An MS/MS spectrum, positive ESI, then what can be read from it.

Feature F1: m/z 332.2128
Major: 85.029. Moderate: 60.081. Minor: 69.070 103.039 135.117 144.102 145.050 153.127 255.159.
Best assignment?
Small ions: 85.029 C4H5O2+, 60.081 C3H10N+. Possible markers: 85.029 (the acylcarnitine marker). No formula scored well. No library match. The spectrum may be mixed. tR 582 s. Collision energy 35.

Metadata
Acquired on: Thermo Orbitrap ID-X tribrid
Run type: pooled QC
Sample metadata: material: Blood (plasma); chromatography: Reversed phase; Thermo Accucore C18 (100 2.1mm, 2.6um)
Project: Metabolomics of COVID patients
